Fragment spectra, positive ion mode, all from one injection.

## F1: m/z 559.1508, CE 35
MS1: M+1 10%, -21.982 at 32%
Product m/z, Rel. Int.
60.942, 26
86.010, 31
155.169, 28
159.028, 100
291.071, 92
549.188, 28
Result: Likely Inosine, O=c1nc[nH]c2c1ncn2C1OC(CO)C(O)C1O (C10H12N4O5, [2M+Na]+). Another ion of the same compound would help confirm this. Retention 237 s.

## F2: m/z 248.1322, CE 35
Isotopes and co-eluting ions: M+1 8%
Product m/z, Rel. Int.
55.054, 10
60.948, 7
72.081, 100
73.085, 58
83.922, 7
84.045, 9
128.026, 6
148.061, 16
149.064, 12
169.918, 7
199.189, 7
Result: Likely formula C10H18N2O5 ([M+H]+, ion C10H19N2O5+). Likely class: Carboxylic acids and derivatives. What was isolated is the M+1 isotope of that ion. Retention 238 s.

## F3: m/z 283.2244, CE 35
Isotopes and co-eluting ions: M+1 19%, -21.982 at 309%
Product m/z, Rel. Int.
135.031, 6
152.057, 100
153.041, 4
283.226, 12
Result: Composition C15H32NaO3+; not identified further. Another ion of the same compound would help confirm this. Much of the strong signal is not assigned to this ion. Retention 238 s.

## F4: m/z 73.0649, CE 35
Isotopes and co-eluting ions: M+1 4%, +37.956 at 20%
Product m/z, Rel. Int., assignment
55.054, 100, C4H7+
59.258, 24, 
63.651, 25, 
66.896, 32, 
73.065, 49, C4H9O+ precursor
Result: Likely formula C4H8O ([M+H]+, ion C4H9O+). Likely class: Organooxygen compounds. This scan alone may not settle the call. Retention 238 s.
Possible structures for C4H8O [M+H]+ (probability): 2-methylpropanal, CC(C)C=O, p=23%; 3-Buten-1-ol, C=CCCO, p=6%; Cyclobutanol, OC1CCC1, p=6%; Butanone, CCC(C)=O, p=5%; not listed, p=60%

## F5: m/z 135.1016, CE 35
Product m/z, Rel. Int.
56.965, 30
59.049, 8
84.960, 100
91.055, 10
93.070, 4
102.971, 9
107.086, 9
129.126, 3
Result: Tentative composition C6H15O3+. Much of the strong signal is not assigned to this ion. The spectrum may be mixed. Retention 238 s.

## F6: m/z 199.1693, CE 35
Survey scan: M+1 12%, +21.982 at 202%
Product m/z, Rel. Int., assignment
55.055, 19, C4H7+
57.070, 5, C4H9+
67.055, 5, C5H7+
69.070, 100, C5H9+
74.097, 7, 
81.070, 3, 
83.086, 9, C6H11+
84.081, 6, 
95.085, 3, 
111.117, 38, C8H15+
156.975, 3, 
168.975, 4, 
174.985, 6, 
184.970, 6, 
Result: Likely formula C12H22O2 ([M+H]+, ion C12H23O2+). Retention 239 s.

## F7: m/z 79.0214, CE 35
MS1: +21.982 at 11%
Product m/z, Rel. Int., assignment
61.011, 20, C2H5S+
62.019, 7, 
63.998, 100, 
79.022, 81, C2H7OS+ precursor
Result: C2H6OS, seen as [M+H]+; assigned to Dimethyl sulfoxide, C[S+](C)[O-]. Retention 239 s.
Possible structures for C2H6OS [M+H]+ (probability): Dimethyl sulfoxide, C[S+](C)[O-], p=90%; not listed, p=10%

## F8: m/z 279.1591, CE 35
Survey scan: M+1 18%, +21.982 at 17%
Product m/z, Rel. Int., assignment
57.070, 10, C4H9+
59.049, 3, 
121.029, 3, 
149.024, 100, C8H5O3+
201.047, 2, 
219.058, 4, 
Result: [M+H]+ of C16H22O4; probably Dibutyl phthalate, CCCCOC(=O)c1ccccc1C(=O)OCCCC or a near isomer. Likely class: Benzene and substituted derivatives. Retention 242 s.
Possible structures for C16H22O4 [M+H]+ (probability): Dibutyl phthalate, CCCCOC(=O)c1ccccc1C(=O)OCCCC, p=82%; Diisobutyl phthalate, CC(C)COC(=O)c1ccccc1C(=O)OCC(C)C, p=6%; not listed, p=12%

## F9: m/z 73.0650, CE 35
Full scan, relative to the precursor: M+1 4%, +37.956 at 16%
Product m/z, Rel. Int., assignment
55.054, 100, C4H7+
60.972, 31, 
69.822, 31, 
73.065, 34, C4H9O+ precursor
Result: Likely formula C4H8O ([M+H]+, ion C4H9O+). Likely class: Organooxygen compounds. This scan alone may not settle the call. Retention 243 s.
Possible structures for C4H8O [M+H]+ (probability): Butanone, CCC(C)=O, p=42%; 2-methylpropanal, CC(C)C=O, p=10%; not listed, p=48%

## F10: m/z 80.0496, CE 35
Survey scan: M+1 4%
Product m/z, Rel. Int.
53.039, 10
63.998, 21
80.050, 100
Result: Tentative composition C5H6N+. Retention 243 s.

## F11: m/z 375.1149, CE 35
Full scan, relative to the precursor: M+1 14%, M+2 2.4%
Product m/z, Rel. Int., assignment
73.047, 2, 
91.058, 3, 
110.035, 66, C4H4N3O+
128.046, 100, C4H6N3O2+
152.046, 2, 
164.094, 3, 
197.068, 5, C7H9N4O3+
206.057, 3, 
225.063, 6, C8H9N4O4+
243.073, 55, C8H11N4O5+ (*n1cnc(C(=O)NC(CC(=O)O)C(=O)O)c1N)
260.088, 4, 
Result: Likely Nc1c(C(=O)NC(CC(=O)O)C(=O)O)ncn1C1OC(CO)C(O)C1O (C13H18N4O9, [M+H]+). Likely class: Purine nucleosides. Retention 244 s.
Possible structures for C13H18N4O9 [M+H]+ (probability): Nc1c(C(=O)NC(CC(=O)O)C(=O)O)ncn1C1OC(CO)C(O)C1O, p=74%; not listed, p=26%

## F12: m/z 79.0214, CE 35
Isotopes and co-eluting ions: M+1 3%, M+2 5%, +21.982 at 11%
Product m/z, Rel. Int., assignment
53.861, 5, 
61.011, 19, C2H5S+
62.019, 9, 
63.998, 100, 
72.814, 5, 
74.159, 4, 
75.221, 5, 
79.022, 93, C2H7OS+ precursor
Result: C2H6OS, seen as [M+H]+; assigned to Dimethyl sulfoxide, C[S+](C)[O-]. Retention 245 s.
Possible structures for C2H6OS [M+H]+ (probability): Dimethyl sulfoxide, C[S+](C)[O-], p=90%; not listed, p=10%

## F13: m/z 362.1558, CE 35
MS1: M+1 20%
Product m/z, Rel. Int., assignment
65.918, 8, 
72.081, 43, C4H10N+
127.087, 17, C6H11N2O+
130.050, 8, C5H8NO3+
142.087, 21, C7H12NO2+
148.061, 31, C5H10NO4+
169.098, 9, C8H13N2O2+
187.108, 100, C8H15N2O3+
215.104, 9, C9H15N2O4+
238.137, 8, 
249.776, 8, 
Result: [M+H]+ of C14H23N3O8; a weak lead is Asp-Val-Glu, CC(C)C(NC(=O)C(N)CC(=O)O)C(=O)NC(CCC(=O)O)C(=O)O or something close to it. Likely class: Polypeptides. Retention 246 s.
Possible structures for C14H23N3O8 [M+H]+ (probability): Asp-Val-Glu, CC(C)C(NC(=O)C(N)CC(=O)O)C(=O)NC(CCC(=O)O)C(=O)O, p=42%; Val-Asp-Glu, CC(C)C(N)C(=O)NC(CC(=O)O)C(=O)NC(CCC(=O)O)C(=O)O, p=7%; not listed, p=51%

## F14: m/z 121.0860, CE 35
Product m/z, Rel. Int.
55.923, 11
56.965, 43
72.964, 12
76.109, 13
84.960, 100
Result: Tentative composition C5H13O3+. Much of the strong signal is not assigned to this ion. The spectrum may be mixed. Retention 247 s.

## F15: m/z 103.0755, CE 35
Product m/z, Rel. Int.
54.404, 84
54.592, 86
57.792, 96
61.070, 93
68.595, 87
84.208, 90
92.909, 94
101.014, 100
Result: Likely formula C5H10O2 ([M+H]+, ion C5H11O2+). Much of the strong signal is not assigned to this ion. The spectrum may be mixed. Retention 247 s.

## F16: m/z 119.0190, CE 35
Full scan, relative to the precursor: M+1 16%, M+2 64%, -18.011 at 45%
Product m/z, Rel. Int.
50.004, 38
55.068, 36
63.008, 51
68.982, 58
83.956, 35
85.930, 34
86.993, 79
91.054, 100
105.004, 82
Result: Likely magnesium adduct ion: MgC2H7O4+. This scan alone may not settle the call. Retention 247 s.

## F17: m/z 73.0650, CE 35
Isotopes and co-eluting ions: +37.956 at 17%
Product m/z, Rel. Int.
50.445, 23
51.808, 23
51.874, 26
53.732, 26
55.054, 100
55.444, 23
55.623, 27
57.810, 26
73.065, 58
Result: Composition C4H9O+; not identified further. This scan alone may not settle the call. Much of the strong signal is not assigned to this ion. Retention 248 s.

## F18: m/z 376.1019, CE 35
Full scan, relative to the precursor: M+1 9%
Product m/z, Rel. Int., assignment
87.041, 9, 
122.965, 8, 
164.094, 100, C7H10N5+
303.852, 10, 
317.229, 8, 
376.105, 10, C12H19N5O7P+ precursor
Result: Likely formula C12H18N5O7P ([M+H]+, ion C12H19N5O7P+). Retention 248 s.
Possible structures for C12H18N5O7P [M+H]+ (probability): N(6),N(6)-dimethyl-AMP, CN(C)c1ncnc2c1ncn2C1OC(COP(=O)(O)O)C(O)C1O, p=14%; CCNc1ncnc2c1ncn2C1OC(COP(=O)(O)O)C(O)C1O (in silico), p=10%; CN(C)c1ncnc2c1ncn2C1OC(CO)C(OP(=O)(O)O)C1O, p=7%; CN=c1c2ncn(C3OC(CO)C(OP(=O)(O)O)C3O)c2ncn1C, p=4%; CN=c1c2ncn(C3OC(COP(=O)(O)O)C(O)C3O)c2ncn1C, p=4%; not listed, p=61%

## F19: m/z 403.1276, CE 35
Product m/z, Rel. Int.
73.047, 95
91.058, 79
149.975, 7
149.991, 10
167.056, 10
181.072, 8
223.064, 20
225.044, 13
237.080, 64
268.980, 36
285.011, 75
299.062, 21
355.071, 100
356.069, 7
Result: Likely siloxane background ion. Retention 249 s.

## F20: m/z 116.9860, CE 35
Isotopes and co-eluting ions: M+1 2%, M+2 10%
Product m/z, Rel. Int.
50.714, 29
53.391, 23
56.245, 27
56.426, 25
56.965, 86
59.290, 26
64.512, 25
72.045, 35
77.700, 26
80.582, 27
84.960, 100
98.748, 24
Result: Likely inorganic or metal-containing ion. This scan alone may not settle the call. Retention 250 s.

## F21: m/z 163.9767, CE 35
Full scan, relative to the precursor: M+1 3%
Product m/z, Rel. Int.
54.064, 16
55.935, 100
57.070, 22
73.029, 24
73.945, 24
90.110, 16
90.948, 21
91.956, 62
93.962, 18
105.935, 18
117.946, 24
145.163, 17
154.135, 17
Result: Likely inorganic or metal-containing ion. Retention 250 s.

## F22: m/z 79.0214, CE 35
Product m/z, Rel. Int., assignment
53.469, 4, 
54.346, 5, 
55.618, 5, 
56.260, 5, 
57.084, 5, 
57.974, 4, 
61.011, 24, C2H5S+
62.019, 9, 
62.990, 5, CH3OS+
63.280, 5, 
63.865, 5, 
63.998, 100, 
79.022, 80, C2H7OS+ precursor
Result: Likely Dimethyl sulfoxide, C[S+](C)[O-] (C2H6OS, [M+H]+). This scan alone may not settle the call. Retention 250 s.
Possible structures for C2H6OS [M+H]+ (probability): Dimethyl sulfoxide, C[S+](C)[O-], p=84%; not listed, p=16%

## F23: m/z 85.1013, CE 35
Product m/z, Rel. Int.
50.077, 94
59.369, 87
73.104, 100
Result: Tentative composition C6H13+. This scan alone may not settle the call. Much of the strong signal is not assigned to this ion. The spectrum may be mixed. Retention 250 s.

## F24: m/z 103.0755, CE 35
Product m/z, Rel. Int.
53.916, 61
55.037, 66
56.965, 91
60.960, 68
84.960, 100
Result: Likely formula C5H10O2 ([M+H]+, ion C5H11O2+). Much of the strong signal is not assigned to this ion. The spectrum may be mixed. Retention 252 s.

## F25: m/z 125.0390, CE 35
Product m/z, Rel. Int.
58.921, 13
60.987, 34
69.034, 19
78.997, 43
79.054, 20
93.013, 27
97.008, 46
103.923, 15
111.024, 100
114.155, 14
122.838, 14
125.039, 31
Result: Likely aluminium adduct ion: AlC2H10O4+. The spectrum may be mixed. Retention 252 s.

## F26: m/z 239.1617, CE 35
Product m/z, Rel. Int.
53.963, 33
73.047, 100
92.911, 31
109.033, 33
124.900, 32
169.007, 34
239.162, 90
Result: Likely siloxane background ion. This scan alone may not settle the call. The spectrum may be mixed. Retention 252 s.

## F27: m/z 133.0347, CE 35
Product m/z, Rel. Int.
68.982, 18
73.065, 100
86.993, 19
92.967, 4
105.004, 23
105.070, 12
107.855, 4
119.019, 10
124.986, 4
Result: Likely magnesium adduct ion: MgC3H9O4+. The spectrum may be mixed. Retention 252 s.

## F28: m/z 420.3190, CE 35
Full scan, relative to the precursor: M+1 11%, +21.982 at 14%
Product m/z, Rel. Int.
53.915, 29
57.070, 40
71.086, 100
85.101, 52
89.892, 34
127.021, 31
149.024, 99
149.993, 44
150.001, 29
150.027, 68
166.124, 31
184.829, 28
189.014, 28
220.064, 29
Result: Composition C26H43O4+; not identified further. What was isolated is the M+1 isotope of that ion. Retention 252 s.

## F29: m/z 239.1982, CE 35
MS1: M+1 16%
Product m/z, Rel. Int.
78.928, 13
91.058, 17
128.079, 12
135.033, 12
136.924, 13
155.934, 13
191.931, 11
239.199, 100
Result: Likely siloxane background ion. This scan alone may not settle the call. Retention 252 s.

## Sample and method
Species: Vibrio cholerae
Acquired on: Thermo Fusion Orbitrap
Method: rp pos
Strain: N16961 background
Material: bacterial cells
Sample: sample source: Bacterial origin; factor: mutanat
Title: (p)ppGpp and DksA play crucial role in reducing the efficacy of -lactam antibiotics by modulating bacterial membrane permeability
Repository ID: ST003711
